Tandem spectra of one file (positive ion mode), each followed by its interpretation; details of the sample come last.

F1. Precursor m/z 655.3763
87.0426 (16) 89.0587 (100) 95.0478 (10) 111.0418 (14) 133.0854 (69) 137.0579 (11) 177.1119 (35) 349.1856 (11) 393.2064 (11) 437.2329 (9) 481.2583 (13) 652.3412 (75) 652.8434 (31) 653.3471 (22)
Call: Fragments with one fitting formula: 89.0587 C4H9O2+. Commonly read as 89.0587 (polyethylene glycol unit), though other structures fit. Formula: undetermined. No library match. RT 2.7 min.

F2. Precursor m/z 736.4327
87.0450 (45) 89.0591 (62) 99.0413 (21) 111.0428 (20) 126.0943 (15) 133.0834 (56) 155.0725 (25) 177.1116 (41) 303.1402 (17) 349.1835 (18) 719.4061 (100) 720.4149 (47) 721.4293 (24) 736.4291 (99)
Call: Precursor loses NH3 to 719.4061. Fragments with one fitting formula: 89.0591 C4H9O2+. Commonly read as 89.0591 (polyethylene glycol unit), though other structures fit. Formula: undetermined. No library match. RT 2.6 min.

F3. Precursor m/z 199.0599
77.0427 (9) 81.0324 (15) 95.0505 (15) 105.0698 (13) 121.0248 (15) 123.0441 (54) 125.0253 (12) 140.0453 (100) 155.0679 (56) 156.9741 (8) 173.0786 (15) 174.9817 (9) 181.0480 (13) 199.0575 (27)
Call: Best ion formula, uncertain: C9H11O5+. This spectrum alone may not be enough to confirm it. RT 2.3 min.

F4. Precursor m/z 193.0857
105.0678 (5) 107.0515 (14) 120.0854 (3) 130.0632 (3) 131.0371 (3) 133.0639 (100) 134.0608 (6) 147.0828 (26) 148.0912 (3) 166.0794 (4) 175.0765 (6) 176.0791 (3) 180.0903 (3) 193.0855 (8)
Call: Best ion formula, uncertain: C11H13O3+. This ion alone may not settle the call. RT 2.4 min.
Peak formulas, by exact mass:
  m/z 193.0855 C11H13O3+ (precursor)
  m/z 133.0639 C9H9O+ (loss of C2H4O2)

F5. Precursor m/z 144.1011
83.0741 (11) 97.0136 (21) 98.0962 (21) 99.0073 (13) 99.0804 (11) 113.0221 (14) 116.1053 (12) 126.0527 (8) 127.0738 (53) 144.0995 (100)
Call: Precursor loses NH3 to 127.0738, CO to 116.1053, CH3NO to 99.0804, CH2O2 to 98.0962. Fragments with one fitting formula: 99.0804 C6H11O+, 98.0962 C6H12N+. Formula: undetermined. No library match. RT 1.3 min.

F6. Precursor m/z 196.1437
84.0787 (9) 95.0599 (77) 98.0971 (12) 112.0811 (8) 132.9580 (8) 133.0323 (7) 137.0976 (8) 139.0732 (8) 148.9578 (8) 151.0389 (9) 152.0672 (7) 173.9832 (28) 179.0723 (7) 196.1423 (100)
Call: Fragments with one fitting formula: 95.0599 C5H7N2+. Formula: undetermined. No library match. RT 0.8 min.

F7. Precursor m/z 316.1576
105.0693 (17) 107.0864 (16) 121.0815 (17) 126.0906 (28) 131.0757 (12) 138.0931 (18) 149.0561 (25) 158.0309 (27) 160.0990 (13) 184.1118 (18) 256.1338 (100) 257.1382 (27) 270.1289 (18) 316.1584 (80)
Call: Fragments with one fitting formula: 105.0693 C8H9+. Formula: undetermined. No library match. RT 3.0 min.

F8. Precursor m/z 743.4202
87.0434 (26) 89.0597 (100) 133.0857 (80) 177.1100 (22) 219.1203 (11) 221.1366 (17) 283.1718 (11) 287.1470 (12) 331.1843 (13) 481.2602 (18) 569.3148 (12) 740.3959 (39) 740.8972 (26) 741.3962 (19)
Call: Fragments with one fitting formula: 133.0857 C6H13O3+, 89.0597 C4H9O2+, 87.0434 C4H7O2+. Commonly read as 133.0857 (polyethylene glycol unit), 89.0597 (polyethylene glycol unit), though other structures fit. Formula: undetermined. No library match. RT 2.8 min.

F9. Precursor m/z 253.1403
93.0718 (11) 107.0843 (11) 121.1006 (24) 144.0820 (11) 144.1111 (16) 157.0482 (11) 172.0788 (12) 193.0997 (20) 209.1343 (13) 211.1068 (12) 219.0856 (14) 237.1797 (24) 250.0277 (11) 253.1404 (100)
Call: Formula: undetermined. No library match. RT 2.7 min.

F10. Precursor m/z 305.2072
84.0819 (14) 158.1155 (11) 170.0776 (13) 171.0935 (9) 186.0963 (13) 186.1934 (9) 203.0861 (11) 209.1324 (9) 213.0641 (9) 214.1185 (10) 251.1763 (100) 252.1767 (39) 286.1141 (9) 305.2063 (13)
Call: Precursor loses 3 H2O to 251.1763. Formula: undetermined. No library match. RT 0.5 min.

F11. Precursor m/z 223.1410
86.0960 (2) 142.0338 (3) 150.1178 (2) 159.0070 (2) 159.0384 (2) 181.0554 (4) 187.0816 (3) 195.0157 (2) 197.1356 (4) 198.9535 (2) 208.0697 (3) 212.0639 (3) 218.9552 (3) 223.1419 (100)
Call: Ion formula C10H20N2NaO2+; adduct and structure open. This ion alone may not settle the call. RT 1.4 min.

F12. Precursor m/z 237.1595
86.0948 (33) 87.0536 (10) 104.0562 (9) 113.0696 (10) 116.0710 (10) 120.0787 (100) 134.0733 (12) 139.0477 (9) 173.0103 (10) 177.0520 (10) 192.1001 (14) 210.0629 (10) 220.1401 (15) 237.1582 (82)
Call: Ion C13H21N2O2+, likely [M+H]+ of C13H20N2O2; structure open. RT 0.6 min.

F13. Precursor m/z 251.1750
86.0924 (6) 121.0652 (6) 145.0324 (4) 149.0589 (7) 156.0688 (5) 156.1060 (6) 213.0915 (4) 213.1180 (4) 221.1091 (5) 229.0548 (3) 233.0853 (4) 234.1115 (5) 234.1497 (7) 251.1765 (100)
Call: Fragments with one fitting formula: 121.0652 C8H9O+. Formula: undetermined. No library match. RT 1.2 min.

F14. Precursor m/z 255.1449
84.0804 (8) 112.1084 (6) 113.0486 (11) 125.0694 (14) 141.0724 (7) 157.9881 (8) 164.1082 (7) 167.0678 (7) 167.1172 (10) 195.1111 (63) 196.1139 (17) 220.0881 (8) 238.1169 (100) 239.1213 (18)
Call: Best ion formula, uncertain: C11H19N4O3+. RT 0.5 min.

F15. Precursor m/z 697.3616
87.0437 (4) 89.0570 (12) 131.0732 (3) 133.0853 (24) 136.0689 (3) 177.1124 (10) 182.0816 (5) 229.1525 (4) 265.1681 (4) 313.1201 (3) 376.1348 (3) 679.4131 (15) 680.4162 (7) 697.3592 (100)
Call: Best ion formula, uncertain: C32H57O16+. RT 2.6 min.

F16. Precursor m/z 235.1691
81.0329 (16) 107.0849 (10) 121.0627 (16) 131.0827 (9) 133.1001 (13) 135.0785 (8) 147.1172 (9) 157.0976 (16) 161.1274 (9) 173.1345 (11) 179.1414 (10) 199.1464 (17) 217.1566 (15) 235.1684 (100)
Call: Ion formula C15H23O2+; adduct and structure open. RT 3.1 min.

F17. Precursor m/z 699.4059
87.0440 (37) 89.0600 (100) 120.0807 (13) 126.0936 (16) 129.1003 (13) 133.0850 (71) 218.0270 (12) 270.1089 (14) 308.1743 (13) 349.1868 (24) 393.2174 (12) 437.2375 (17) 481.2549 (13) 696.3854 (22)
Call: Fragments with one fitting formula: 120.0807 C8H10N+, 89.0600 C4H9O2+, 87.0440 C4H7O2+. Commonly read as 89.0600 (polyethylene glycol unit), though other structures fit. Formula: undetermined. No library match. RT 2.8 min.

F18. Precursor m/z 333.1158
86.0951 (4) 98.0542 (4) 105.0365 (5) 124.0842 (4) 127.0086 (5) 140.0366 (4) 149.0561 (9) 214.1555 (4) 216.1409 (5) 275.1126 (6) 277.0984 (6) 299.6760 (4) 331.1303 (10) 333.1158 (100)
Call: Formula: undetermined. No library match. RT 2.1 min.

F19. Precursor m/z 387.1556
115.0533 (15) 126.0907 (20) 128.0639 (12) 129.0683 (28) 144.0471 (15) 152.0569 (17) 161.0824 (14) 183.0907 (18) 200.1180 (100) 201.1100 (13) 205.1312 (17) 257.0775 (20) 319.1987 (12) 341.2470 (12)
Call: Fragments with one fitting formula: 115.0533 C9H7+. Formula: undetermined. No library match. RT 2.9 min.

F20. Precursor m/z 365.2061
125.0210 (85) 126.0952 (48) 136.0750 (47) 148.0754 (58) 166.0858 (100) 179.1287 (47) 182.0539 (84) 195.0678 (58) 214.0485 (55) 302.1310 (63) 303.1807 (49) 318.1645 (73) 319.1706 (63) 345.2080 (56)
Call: Best ion formula, uncertain: C19H29N2O5+. A better scan would help confirm this. RT 3.0 min.

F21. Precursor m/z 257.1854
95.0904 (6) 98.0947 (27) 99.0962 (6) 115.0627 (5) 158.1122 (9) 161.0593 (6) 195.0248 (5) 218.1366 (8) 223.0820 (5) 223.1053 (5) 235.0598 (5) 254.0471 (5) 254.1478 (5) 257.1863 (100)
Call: Best ion formula, uncertain: C13H25N2O3+. RT 2.1 min.

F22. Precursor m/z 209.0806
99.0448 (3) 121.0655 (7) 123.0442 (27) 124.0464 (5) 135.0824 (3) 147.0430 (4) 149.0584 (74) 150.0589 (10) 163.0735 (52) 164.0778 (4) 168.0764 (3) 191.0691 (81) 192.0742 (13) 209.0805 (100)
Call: Ion formula C11H13O4+; adduct and structure open. This ion alone may not settle the call. RT 1.1 min.

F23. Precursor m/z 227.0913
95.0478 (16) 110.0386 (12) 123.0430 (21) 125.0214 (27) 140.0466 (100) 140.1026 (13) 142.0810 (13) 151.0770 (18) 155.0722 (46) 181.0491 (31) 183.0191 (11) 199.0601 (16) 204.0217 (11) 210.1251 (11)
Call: Ion C11H15O5+, likely [M+H]+ of C11H14O5; structure open. RT 3.0 min.

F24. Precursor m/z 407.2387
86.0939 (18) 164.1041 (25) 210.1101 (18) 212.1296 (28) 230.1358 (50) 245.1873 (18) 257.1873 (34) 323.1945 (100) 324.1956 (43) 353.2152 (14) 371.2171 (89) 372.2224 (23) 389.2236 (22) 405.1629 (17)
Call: Precursor loses 2 H2O to 371.2171, C6H10O5 to 245.1873. Formula: undetermined. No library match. RT 2.2 min.

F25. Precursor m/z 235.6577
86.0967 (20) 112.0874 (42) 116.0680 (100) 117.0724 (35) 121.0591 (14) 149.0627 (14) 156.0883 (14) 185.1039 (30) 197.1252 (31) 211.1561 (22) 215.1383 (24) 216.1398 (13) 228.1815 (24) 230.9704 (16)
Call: Formula: undetermined. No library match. RT 2.1 min.

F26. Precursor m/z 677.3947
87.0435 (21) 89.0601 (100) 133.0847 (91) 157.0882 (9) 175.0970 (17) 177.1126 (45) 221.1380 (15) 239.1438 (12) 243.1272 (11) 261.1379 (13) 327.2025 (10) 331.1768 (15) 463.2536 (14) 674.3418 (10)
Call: Fragments with one fitting formula: 89.0601 C4H9O2+, 87.0435 C4H7O2+. Commonly read as 89.0601 (polyethylene glycol unit), though other structures fit. Formula: undetermined. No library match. RT 2.8 min.

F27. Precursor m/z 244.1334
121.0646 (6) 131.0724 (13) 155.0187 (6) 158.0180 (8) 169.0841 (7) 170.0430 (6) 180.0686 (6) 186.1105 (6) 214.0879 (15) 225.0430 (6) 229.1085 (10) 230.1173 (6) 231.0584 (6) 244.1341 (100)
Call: Best ion formula, uncertain: C15H18NO2+. RT 1.6 min.

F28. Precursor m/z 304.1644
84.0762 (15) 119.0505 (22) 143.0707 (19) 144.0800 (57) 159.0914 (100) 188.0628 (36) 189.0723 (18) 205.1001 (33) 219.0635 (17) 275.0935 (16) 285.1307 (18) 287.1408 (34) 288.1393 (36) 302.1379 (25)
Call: Ion C16H22N3O3+, likely [M+H]+ of C16H21N3O3; structure open. RT 2.3 min.

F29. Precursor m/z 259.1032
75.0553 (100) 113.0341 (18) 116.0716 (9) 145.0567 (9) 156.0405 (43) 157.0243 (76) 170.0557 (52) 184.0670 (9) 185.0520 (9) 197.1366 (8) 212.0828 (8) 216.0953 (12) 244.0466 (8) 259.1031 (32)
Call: Best ion formula, uncertain: C9H15N4O5+. RT 0.7 min.
Peak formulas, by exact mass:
  m/z 259.1031 C9H15N4O5+ (precursor)
  m/z 170.0557 C6H8N3O3+ (loss of C3H7NO2)
  m/z 157.0243 C5H5N2O4+ (loss of C4H10N2O)
  m/z 156.0405 C5H6N3O3+ (loss of C4H9NO2)
  m/z 113.0341 C4H5N2O2+ (loss of C5H10N2O3)
  m/z 75.0553 C2H7N2O+ (loss of C7H8N2O4)
